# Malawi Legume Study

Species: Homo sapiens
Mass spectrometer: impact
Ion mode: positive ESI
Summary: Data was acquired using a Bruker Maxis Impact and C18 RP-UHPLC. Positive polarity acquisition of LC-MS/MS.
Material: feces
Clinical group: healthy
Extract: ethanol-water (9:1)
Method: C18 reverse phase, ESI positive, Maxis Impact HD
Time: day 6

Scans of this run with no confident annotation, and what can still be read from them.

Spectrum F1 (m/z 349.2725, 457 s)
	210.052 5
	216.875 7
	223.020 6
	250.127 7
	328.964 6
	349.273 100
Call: Best ion formula, uncertain: C22H37O3+. This scan alone may not settle the call.

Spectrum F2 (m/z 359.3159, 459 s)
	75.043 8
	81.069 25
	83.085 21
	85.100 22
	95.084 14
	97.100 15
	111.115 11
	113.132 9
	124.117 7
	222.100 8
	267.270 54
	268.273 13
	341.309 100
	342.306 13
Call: Composition C21H43O4+; not identified further. This scan alone may not settle the call.

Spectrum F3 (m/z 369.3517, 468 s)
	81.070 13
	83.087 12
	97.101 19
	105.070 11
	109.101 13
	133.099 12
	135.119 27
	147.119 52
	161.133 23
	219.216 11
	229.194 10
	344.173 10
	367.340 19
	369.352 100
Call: Composition C27H45+; not identified further.

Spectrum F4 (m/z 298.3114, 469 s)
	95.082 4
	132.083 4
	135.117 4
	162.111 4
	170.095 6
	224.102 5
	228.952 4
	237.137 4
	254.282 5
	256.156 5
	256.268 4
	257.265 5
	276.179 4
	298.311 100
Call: Composition C19H40NO+; not identified further. This scan alone may not settle the call.

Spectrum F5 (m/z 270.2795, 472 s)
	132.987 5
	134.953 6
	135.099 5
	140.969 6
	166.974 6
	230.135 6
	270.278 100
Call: Best ion formula, uncertain: C17H36NO+. This scan alone may not settle the call.

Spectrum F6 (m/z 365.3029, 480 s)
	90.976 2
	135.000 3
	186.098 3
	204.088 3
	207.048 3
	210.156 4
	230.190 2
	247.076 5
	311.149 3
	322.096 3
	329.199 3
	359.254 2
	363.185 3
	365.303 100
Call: Best ion formula, uncertain: C21H42NaO3+. Another ion of the same compound would help confirm this.

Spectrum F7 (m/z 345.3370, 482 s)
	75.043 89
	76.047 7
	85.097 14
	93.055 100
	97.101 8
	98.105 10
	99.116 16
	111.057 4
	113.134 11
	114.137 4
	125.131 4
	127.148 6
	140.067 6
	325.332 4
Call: Composition C21H45O3+; not identified further. This scan alone may not settle the call.

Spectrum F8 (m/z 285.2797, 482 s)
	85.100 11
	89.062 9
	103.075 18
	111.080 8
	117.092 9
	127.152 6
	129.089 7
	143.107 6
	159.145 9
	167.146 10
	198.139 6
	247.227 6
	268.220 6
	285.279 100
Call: Tentatively ethyl hexadecanoate, CCCCCCCCCCCCCCCC(=O)OCC or a related isomer (C18H36O2, [M+H]+).

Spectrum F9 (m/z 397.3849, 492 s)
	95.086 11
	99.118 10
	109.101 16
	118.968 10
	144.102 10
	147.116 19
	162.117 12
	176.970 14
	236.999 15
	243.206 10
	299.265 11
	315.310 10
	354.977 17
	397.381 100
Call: Best ion formula, uncertain: C29H49+. This scan alone may not settle the call.

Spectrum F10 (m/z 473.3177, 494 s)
	248.994 9
	249.067 41 <C13H14O3P+>
	250.073 12
	305.131 45 <C17H22O3P+>
	306.847 9
	361.194 100 <C21H30O3P+>
	362.194 48
	404.064 7
	417.260 72
	418.262 27
	471.295 12
	471.333 11
	471.361 13
	473.317 72 <precursor>
Call: C29H46O3P+; most likely C29H45O3P as [M+H]+. No structure assigned. This scan alone may not settle the call.
Ranked candidates for C29H45O3P [M+H]+: bis(2,4-ditert-butylphenyl) methyl phosphite, COP(Oc1ccc(C(C)(C)C)cc1C(C)(C)C)Oc1ccc(C(C)(C)C)cc1C(C)(C)C: 17%; CC(C)(C)c1ccc(OP(C)(=O)Oc2ccc(C(C)(C)C)cc2C(C)(C)C)c(C(C)(C)C)c1: 15%; something else: 68%

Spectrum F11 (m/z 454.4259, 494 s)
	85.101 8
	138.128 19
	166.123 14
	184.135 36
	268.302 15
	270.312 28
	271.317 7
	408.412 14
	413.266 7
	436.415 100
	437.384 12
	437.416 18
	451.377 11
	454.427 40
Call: Composition C28H56NO3+; not identified further. This scan alone may not settle the call.

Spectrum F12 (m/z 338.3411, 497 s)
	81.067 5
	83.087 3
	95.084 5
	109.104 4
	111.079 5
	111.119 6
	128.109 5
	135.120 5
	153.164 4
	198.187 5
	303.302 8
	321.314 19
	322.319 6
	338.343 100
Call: Likely the lipid FA 22:1 amide (C22H43NO, [M+H]+).

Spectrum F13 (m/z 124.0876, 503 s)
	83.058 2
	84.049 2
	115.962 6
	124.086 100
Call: Best ion formula, uncertain: C6H10N3+. This scan alone may not settle the call.

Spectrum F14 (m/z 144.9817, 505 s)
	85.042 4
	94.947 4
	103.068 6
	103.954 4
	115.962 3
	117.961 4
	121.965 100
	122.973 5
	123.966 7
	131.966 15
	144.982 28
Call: Likely inorganic or metal-containing ion.

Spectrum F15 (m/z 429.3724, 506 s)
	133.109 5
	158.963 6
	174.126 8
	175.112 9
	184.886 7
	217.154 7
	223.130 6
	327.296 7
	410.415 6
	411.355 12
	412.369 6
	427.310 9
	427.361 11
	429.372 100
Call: Best ion formula, uncertain: C29H49O2+.

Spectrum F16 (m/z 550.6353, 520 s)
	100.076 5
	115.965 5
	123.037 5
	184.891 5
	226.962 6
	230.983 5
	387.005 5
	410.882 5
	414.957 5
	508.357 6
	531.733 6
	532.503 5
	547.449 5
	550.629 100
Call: Likely inorganic or metal-containing ion.

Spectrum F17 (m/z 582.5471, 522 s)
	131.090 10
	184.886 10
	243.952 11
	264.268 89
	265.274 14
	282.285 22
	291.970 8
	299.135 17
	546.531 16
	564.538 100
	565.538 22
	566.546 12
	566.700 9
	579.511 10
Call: Composition C36H72NO4+; not identified further.

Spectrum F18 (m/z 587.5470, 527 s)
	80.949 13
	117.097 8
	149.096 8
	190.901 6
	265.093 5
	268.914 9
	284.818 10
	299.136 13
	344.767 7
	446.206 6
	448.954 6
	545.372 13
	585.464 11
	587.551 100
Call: Best ion formula, uncertain: C36H72N2NaO2+. Another ion of the same compound would help confirm this.

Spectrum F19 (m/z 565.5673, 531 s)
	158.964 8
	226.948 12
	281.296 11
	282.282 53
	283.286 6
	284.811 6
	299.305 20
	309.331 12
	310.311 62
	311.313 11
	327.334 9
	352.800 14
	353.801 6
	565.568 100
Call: Composition C36H73N2O2+; not identified further. This scan alone may not settle the call.

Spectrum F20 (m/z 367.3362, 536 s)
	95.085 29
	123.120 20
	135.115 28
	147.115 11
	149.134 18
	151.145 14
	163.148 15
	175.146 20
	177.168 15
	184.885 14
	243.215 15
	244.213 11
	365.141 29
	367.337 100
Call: Composition C27H43+; not identified further. This scan alone may not settle the call.

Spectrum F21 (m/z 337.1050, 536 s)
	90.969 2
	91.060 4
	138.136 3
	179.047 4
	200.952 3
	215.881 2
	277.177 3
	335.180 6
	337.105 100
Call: Best ion formula, uncertain: C18H18NaO5+. This scan alone may not settle the call.

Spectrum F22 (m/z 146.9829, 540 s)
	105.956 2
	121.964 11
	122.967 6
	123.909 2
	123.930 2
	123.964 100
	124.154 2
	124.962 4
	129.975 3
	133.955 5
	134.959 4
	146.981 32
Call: Likely inorganic or metal-containing ion.

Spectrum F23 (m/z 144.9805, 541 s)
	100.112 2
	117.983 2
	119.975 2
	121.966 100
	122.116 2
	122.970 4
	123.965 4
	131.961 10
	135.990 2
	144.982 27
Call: Likely inorganic or metal-containing ion.

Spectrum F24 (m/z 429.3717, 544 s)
	90.977 16
	149.096 6 <C10H13O+>
	158.966 4
	163.109 8
	165.091 47 <C10H13O2+>
	166.097 4
	175.111 5 <C12H15O+>
	177.090 6 <C11H13O2+>
	201.131 6
	205.126 5
	219.139 11 <C14H19O2+>
	226.952 19
	427.300 7
	429.372 100 <precursor>
Call: Best ion formula, uncertain: C29H49O2+.

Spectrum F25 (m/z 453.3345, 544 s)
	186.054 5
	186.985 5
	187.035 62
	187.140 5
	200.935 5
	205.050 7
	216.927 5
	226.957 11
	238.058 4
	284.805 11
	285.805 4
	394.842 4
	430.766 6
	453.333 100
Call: Best ion formula, uncertain: C30H45O3+. This scan alone may not settle the call.

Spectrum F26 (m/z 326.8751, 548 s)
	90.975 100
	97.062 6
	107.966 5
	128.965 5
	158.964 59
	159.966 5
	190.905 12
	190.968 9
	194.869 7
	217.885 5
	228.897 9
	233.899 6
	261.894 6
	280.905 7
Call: Likely inorganic or metal-containing ion.

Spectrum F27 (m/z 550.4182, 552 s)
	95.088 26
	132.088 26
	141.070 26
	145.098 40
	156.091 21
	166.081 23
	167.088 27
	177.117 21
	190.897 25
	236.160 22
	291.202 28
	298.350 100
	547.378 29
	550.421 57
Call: Small ions: 141.070 C11H9+.

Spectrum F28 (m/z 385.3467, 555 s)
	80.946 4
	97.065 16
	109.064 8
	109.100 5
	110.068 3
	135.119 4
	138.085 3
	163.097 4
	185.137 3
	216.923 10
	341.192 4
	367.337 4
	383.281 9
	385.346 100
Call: Composition C27H45O+; not identified further.

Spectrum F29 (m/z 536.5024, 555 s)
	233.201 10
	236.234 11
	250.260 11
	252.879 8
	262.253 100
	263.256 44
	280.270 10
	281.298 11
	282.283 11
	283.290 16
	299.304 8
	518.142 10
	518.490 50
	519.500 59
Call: C34H66NO3+; most likely C34H65NO3 as [M+H]+. No structure assigned.
